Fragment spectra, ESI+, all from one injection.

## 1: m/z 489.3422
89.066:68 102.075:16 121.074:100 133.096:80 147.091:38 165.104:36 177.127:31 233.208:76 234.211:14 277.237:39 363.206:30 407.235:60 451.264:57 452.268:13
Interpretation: Small ions: 147.091 C9H11N2+. No formula scored well. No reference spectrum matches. Elutes at 391 s.

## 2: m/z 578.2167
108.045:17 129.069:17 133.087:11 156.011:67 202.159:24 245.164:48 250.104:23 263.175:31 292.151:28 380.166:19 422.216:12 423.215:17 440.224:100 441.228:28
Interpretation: No formula scored well. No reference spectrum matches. Elutes at 295 s.

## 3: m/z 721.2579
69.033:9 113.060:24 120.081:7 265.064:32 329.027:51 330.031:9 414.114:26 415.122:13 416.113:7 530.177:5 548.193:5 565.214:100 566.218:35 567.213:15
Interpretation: Small ions: 120.081 C8H10N+, 113.060 C6H9O2+, 69.033 C4H5O+. No formula scored well. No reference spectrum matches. Elutes at 288 s.

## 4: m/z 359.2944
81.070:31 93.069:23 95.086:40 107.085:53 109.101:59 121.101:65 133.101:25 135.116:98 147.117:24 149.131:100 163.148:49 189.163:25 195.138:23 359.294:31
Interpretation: The ion is C24H39O2+. Likely class: Steroids and steroid derivatives. Estimated probability 1.00. Elutes at 404 s.
Peaks:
- 81.070 C6H9+
- 93.069 C7H9+
- 95.086 C7H11+
- 107.085 C8H11+
- 109.101 C8H13+
- 121.101 C9H13+
- 133.101 C10H13+
- 135.116 C10H15+
- 147.117 C11H15+
- 163.148 C12H19+
- 189.163 C14H21+
- 195.138 C12H19O2+
- 359.294 C24H39O2+ (precursor)

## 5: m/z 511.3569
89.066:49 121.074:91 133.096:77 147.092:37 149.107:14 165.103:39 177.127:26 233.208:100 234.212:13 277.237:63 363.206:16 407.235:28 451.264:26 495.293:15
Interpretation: Small ions: 149.107 C9H13N2+, 147.092 C9H11N2+. No formula scored well. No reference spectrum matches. Elutes at 391 s.

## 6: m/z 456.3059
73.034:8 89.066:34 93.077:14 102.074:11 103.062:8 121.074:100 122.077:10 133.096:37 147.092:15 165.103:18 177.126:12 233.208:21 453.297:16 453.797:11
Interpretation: Small ions: 147.092 C9H11N2+. No formula scored well. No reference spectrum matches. Elutes at 391 s.

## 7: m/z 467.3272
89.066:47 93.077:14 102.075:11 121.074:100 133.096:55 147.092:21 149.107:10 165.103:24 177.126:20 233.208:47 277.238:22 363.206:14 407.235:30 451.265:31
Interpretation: Small ions: 149.107 C9H13N2+, 147.092 C9H11N2+. No formula scored well. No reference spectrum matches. Elutes at 391 s.

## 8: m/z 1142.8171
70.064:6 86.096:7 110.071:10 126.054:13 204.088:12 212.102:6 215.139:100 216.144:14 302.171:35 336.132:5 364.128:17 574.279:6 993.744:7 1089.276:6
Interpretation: Small ions: 110.071 C5H8N3+, 86.096 C5H12N+. No formula scored well. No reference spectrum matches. Elutes at 292 s.

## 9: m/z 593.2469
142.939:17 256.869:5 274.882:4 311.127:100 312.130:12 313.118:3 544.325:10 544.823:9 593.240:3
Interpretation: Candidate ion formulas, none certain: C30H38N2NaO9+ (52% of fragment height). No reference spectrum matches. Elutes at 351 s.

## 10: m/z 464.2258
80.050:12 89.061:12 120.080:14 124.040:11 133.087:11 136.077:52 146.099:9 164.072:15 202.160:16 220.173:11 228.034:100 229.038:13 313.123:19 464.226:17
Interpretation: Small ions: 120.080 C8H10N+. No formula scored well. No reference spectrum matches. Elutes at 252 s.

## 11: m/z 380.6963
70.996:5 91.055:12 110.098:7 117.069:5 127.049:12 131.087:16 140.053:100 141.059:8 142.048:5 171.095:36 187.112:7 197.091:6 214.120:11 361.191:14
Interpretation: Small ions: 117.069 C9H9+, 91.055 C7H7+. No formula scored well. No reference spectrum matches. Elutes at 290 s.

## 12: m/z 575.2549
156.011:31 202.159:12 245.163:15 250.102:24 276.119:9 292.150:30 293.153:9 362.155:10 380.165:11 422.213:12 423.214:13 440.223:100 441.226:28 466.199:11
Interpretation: Tentatively para-Hydroxyatorvastatin, CC(C)c1c(C(=O)Nc2ccc(O)cc2)c(-c2ccccc2)c(-c2ccc(F)cc2)n1CCC(O)CC(O)CC(=O)O (C33H35FN2O6, [M+H]+). Likely class: Pyrroles. Estimated probability 0.53. Elutes at 297 s.
Ranked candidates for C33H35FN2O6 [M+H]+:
- para-Hydroxyatorvastatin, CC(C)c1c(C(=O)Nc2ccc(O)cc2)c(-c2ccccc2)c(-c2ccc(F)cc2)n1CCC(O)CC(O)CC(=O)O, p=53%
- ortho-Hydroxyatorvastatin, CC(C)c1c(C(=O)Nc2ccccc2O)c(-c2ccccc2)c(-c2ccc(F)cc2)n1CCC(O)CC(O)CC(=O)O, p=12%
- other, p=35%
Peaks:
- 202.159 C14H20N+
- 250.102 C17H13FN+
- 276.119 C19H15FN+
- 292.150 C20H19FN+
- 362.155 C23H21FNO2+
- 466.199 C30H28NO4+

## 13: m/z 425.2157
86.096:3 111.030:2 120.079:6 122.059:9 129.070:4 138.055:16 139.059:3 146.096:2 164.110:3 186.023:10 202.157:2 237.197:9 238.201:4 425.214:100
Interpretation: Small ions: 146.096 C10H12N+, 138.055 C7H8NO2+, 129.070 C10H9+, 86.096 C5H12N+. Often a marker: 86.096 (leucine or isoleucine immonium); isomers are possible. No formula scored well. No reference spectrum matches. Elutes at 255 s.

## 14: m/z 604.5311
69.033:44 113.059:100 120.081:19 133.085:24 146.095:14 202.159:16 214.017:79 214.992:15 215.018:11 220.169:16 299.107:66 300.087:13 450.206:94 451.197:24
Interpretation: Small ions: 120.081 C8H10N+, 113.059 C6H9O2+, 69.033 C4H5O+. Often a marker: 120.081 (phenylalanine immonium); isomers are possible. No formula scored well. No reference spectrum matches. Elutes at 299 s.

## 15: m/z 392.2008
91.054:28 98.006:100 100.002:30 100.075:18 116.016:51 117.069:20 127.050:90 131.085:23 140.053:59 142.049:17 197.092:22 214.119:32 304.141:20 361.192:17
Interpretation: Tentatively CC(C)CN(CC(O)C(N)Cc1ccccc1)S(=O)(=O)c1ccc(N)cc1 (C20H29N3O3S, [M+H]+). Likely class: Benzene and substituted derivatives. This scan alone may not settle the call. Estimated probability 0.65. Elutes at 311 s.
Ranked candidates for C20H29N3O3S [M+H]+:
- CC(C)CN(CC(O)C(N)Cc1ccccc1)S(=O)(=O)c1ccc(N)cc1, p=65%
- other, p=35%
Peaks:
- 91.054 C7H7+
- 98.006 C4H4NS+
- 100.075 C5H10NO+
- 116.016 C4H6NOS+
- 117.069 C9H9+
- 127.050 C5H7N2O2+
- 131.085 C10H11+
- 140.053 C7H10NS+
- 197.092 C9H13N2O3+
- 214.119 C9H16N3O3+

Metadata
Species: Homo sapiens
Instrument: maXis
Preparation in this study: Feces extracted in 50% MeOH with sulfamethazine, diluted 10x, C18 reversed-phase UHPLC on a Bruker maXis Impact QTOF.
This injection: extract: 50% methanol; method: C18 RP-UHPLC, Bruker maXis Impact; treatment: no buffer; material: feces; clinical group: HIV infection with opioid and methamphetamine addiction
Data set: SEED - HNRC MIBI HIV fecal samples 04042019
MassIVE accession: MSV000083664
